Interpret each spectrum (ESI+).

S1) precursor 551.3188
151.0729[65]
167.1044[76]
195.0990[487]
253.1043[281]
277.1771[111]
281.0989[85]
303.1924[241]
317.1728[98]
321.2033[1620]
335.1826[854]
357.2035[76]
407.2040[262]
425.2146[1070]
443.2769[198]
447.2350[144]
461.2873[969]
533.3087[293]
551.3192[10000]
No confident match or formula. RT = 612 s

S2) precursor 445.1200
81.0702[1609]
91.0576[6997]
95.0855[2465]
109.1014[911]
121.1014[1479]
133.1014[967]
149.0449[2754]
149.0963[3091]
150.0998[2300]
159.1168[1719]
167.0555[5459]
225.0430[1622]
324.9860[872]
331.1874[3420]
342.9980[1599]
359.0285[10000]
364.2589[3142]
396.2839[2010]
Low-mass fragments fit 159.1168 C12H15+, 149.0963 C10H13O+, 133.1014 C10H13+, 121.1014 C9H13+, 109.1014 C8H13+, 95.0855 C7H11+, 81.0702 C6H9+. RT = 656 s

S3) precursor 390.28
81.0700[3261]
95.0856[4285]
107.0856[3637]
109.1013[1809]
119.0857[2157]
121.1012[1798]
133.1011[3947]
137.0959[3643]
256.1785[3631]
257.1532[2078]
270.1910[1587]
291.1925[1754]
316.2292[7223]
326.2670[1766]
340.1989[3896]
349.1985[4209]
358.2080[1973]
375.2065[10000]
Low-mass fragments fit 133.1011 C10H13+, 121.1012 C9H13+, 119.0857 C9H11+, 109.1013 C8H13+, 107.0856 C8H11+, 95.0856 C7H11+, 81.0700 C6H9+. RT = 627 s

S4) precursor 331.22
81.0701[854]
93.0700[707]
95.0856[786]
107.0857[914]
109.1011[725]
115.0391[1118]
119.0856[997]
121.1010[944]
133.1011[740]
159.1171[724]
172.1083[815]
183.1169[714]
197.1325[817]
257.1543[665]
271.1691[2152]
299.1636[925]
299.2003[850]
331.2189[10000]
Low-mass fragments fit 159.1171 C12H15+, 133.1011 C10H13+, 121.1010 C9H13+, 119.0856 C9H11+, 115.0391 C5H7O3+, 109.1011 C8H13+, 107.0857 C8H11+, 95.0856 C7H11+, 93.0700 C7H9+, 81.0701 C6H9+. RT = 624 s

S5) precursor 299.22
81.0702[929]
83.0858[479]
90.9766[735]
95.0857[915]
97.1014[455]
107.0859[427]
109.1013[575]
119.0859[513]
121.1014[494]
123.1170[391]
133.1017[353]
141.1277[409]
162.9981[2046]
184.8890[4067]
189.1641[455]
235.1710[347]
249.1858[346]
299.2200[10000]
Low-mass fragments fit 123.1170 C9H15+, 121.1014 C9H13+, 109.1013 C8H13+, 97.1014 C7H13+, 95.0857 C7H11+, 83.0858 C6H11+, 81.0702 C6H9+. RT = 647 s

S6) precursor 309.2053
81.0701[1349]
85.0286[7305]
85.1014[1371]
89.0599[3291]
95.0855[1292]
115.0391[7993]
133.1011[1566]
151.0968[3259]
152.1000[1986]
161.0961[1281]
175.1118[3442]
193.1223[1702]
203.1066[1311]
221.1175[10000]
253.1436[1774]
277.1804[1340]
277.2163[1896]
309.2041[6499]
Low-mass fragments fit 151.0968 C6H15O4+, 133.1011 C10H13+, 115.0391 C5H7O3+, 95.0855 C7H11+, 89.0599 C4H9O2+, 85.1014 C6H13+, 85.0286 C4H5O2+, 81.0701 C6H9+. Often a marker: 89.0599 (polyethylene glycol unit); isomers are possible. RT = 619 s

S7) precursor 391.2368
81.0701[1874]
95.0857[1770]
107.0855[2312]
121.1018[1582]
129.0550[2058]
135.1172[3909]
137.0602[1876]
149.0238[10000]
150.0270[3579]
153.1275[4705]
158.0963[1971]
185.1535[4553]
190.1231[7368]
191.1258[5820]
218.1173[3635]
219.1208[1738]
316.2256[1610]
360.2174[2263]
Low-mass fragments fit 158.0963 C11H12N+, 153.1275 C10H17O+, 137.0602 C8H9O2+, 135.1172 C10H15+, 129.0550 C6H9O3+, 121.1018 C9H13+, 107.0855 C8H11+, 95.0857 C7H11+, 81.0701 C6H9+. RT = 627 s

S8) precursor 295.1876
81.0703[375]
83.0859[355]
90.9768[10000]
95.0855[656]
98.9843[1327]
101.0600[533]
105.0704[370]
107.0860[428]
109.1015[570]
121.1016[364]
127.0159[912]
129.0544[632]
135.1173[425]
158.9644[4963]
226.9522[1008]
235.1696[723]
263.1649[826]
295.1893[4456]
Low-mass fragments fit 109.1015 C8H13+, 101.0600 C5H9O2+, 95.0855 C7H11+. RT = 644 s

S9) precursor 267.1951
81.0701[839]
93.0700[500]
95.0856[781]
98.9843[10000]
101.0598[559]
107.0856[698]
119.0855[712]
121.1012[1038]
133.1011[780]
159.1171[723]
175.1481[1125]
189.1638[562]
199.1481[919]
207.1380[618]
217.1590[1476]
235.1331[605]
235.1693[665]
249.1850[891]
Low-mass fragments fit 133.1011 C10H13+, 121.1012 C9H13+, 119.0855 C9H11+, 107.0856 C8H11+, 101.0598 C5H9O2+, 95.0856 C7H11+, 93.0700 C7H9+, 81.0701 C6H9+. RT = 612 s

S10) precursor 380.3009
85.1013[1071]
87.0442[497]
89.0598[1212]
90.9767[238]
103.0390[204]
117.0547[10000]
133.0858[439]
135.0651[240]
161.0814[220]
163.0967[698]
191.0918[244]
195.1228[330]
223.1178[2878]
Low-mass fragments fit 163.0967 C7H15O4+, 117.0547 C5H9O3+, 89.0598 C4H9O2+, 85.1013 C6H13+. RT = 647 s

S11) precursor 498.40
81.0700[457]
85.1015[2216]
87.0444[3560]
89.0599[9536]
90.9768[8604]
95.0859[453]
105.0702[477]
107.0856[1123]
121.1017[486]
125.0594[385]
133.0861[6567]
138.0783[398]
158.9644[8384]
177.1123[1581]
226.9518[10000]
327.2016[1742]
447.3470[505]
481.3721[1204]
Low-mass fragments fit 133.0861 C6H13O3+, 107.0856 C8H11+, 89.0599 C4H9O2+, 87.0444 C4H7O2+, 85.1015 C6H13+. Often a marker: 133.0861 (polyethylene glycol unit), 89.0599 (polyethylene glycol unit); isomers are possible. RT = 639 s

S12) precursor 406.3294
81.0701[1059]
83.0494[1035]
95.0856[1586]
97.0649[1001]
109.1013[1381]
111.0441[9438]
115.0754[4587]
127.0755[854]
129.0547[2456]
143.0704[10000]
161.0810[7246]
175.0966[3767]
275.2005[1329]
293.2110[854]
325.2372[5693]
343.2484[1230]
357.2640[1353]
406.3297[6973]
Low-mass fragments fit 143.0704 C7H11O3+, 129.0547 C6H9O3+, 127.0755 C7H11O2+, 115.0754 C6H11O2+, 111.0441 C6H7O2+, 109.1013 C8H13+, 97.0649 C6H9O+, 95.0856 C7H11+, 83.0494 C5H7O+, 81.0701 C6H9+. RT = 657 s

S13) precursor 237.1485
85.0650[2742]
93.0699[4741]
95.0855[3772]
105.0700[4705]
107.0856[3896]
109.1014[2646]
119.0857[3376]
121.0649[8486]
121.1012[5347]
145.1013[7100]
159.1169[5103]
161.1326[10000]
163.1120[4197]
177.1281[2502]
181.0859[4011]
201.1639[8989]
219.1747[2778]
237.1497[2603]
Low-mass fragments fit 163.1120 C11H15O+, 161.1326 C12H17+, 159.1169 C12H15+, 145.1013 C11H13+, 121.1012 C9H13+, 121.0649 C8H9O+, 119.0857 C9H11+, 109.1014 C8H13+, 107.0856 C8H11+, 105.0700 C8H9+, 95.0855 C7H11+, 93.0699 C7H9+, 85.0650 C5H9O+. RT = 623 s

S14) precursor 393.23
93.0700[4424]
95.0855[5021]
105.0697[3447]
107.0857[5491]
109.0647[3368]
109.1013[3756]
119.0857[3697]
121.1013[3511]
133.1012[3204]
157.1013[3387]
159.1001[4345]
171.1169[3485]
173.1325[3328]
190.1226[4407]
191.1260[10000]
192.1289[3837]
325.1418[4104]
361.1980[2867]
Low-mass fragments fit 173.1325 C13H17+, 171.1169 C13H15+, 157.1013 C12H13+, 133.1012 C10H13+, 121.1013 C9H13+, 119.0857 C9H11+, 109.1013 C8H13+, 107.0857 C8H11+, 105.0697 C8H9+, 95.0855 C7H11+, 93.0700 C7H9+. RT = 624 s

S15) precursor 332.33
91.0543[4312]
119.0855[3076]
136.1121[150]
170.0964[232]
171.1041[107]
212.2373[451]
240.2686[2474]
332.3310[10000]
Low-mass fragments fit 119.0855 C9H11+, 91.0543 C7H7+. Often a marker: 91.0543 (benzyl or tropylium); isomers are possible. RT = 616 s

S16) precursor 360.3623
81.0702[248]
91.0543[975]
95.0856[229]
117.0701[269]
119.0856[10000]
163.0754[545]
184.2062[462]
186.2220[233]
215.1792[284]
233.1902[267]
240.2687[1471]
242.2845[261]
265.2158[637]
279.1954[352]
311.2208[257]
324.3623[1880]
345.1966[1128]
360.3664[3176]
Low-mass fragments fit 119.0856 C9H11+, 91.0543 C7H7+. RT = 630 s

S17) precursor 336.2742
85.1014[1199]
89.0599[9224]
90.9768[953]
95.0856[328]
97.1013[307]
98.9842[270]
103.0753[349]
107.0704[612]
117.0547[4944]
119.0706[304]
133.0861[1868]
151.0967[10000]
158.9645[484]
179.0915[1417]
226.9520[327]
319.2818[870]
Low-mass fragments fit 151.0967 C6H15O4+, 133.0861 C6H13O3+, 117.0547 C5H9O3+, 107.0704 C4H11O3+, 89.0599 C4H9O2+, 85.1014 C6H13+. Often a marker: 133.0861 (polyethylene glycol unit), 89.0599 (polyethylene glycol unit); isomers are possible. RT = 651 s

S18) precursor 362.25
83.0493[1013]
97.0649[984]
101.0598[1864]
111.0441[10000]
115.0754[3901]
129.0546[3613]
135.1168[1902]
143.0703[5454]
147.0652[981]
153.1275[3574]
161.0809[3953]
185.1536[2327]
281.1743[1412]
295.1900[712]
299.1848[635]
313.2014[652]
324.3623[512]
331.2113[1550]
Low-mass fragments fit 153.1275 C10H17O+, 143.0703 C7H11O3+, 135.1168 C10H15+, 129.0546 C6H9O3+, 115.0754 C6H11O2+, 111.0441 C6H7O2+, 101.0598 C5H9O2+, 97.0649 C6H9O+, 83.0493 C5H7O+. RT = 626 s

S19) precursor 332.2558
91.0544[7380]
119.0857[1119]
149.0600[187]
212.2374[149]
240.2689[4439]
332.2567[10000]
Low-mass fragments fit 119.0857 C9H11+, 91.0544 C7H7+. Often a marker: 91.0544 (benzyl or tropylium); isomers are possible. RT = 637 s

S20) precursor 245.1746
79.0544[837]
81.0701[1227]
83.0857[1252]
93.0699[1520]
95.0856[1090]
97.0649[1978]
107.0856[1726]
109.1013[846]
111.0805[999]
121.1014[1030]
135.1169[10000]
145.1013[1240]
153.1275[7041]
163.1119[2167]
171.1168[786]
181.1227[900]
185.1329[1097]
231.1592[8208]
Low-mass fragments fit 153.1275 C10H17O+, 111.0805 C7H11O+, 109.1013 C8H13+, 97.0649 C6H9O+, 95.0856 C7H11+, 83.0857 C6H11+, 81.0701 C6H9+. RT = 612 s

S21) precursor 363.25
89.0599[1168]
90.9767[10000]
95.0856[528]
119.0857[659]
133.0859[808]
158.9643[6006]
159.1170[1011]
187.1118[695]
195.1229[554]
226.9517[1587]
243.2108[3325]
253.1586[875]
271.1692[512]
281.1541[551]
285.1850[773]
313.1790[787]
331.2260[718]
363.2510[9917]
Low-mass fragments fit 159.1170 C12H15+, 133.0859 C6H13O3+, 119.0857 C9H11+, 95.0856 C7H11+, 89.0599 C4H9O2+. RT = 649 s

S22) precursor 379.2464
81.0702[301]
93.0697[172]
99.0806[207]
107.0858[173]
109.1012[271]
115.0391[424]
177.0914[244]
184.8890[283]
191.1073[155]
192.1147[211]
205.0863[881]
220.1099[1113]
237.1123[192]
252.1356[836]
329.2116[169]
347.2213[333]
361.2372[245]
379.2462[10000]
Low-mass fragments fit 115.0391 C5H7O3+, 109.1012 C8H13+, 107.0858 C8H11+, 99.0806 C6H11O+, 93.0697 C7H9+, 81.0702 C6H9+. RT = 641 s

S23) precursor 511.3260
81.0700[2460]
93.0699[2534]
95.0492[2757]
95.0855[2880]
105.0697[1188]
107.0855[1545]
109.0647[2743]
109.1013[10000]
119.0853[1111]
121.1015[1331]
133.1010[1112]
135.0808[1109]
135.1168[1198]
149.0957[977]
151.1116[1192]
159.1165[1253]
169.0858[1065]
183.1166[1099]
Low-mass fragments fit 159.1165 C12H15+, 135.1168 C10H15+, 135.0808 C9H11O+, 133.1010 C10H13+, 121.1015 C9H13+, 119.0853 C9H11+, 109.1013 C8H13+, 107.0855 C8H11+, 105.0697 C8H9+, 95.0855 C7H11+, 95.0492 C6H7O+, 93.0699 C7H9+, 81.0700 C6H9+. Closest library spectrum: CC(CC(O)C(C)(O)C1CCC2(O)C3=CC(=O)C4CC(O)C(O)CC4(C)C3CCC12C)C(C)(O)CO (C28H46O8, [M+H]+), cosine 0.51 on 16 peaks; too weak to name it. RT = 614 s

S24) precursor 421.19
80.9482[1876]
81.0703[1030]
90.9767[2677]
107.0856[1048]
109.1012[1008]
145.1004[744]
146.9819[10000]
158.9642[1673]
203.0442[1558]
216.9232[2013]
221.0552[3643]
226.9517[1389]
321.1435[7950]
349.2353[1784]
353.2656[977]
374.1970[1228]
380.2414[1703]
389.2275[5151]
Low-mass fragments fit 109.1012 C8H13+, 107.0856 C8H11+, 81.0703 C6H9+. RT = 633 s

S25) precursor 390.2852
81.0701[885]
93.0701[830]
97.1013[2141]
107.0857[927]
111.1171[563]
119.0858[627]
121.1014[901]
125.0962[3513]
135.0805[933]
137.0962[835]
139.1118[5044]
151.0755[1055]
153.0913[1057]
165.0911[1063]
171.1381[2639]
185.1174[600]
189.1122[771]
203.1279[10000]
Low-mass fragments fit 171.1381 C10H19O2+, 139.1118 C9H15O+, 137.0962 C9H13O+, 135.0805 C9H11O+, 125.0962 C8H13O+, 121.1014 C9H13+, 119.0858 C9H11+, 111.1171 C8H15+, 107.0857 C8H11+, 97.1013 C7H13+, 93.0701 C7H9+, 81.0701 C6H9+. RT = 653 s

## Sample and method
Source given for the study: environmental samples
Mass spectrometer: Q Exactive
Preparation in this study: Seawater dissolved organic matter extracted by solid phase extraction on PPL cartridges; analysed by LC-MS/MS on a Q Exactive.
Extract: PPL solid phase extraction
Setting: coral reef
Material: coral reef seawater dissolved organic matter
Dataset: Coral Reef DOM - HRAMP
Tags: Coral reef, DOM, Dissolved Organic Matter, Environmental Metabolomics
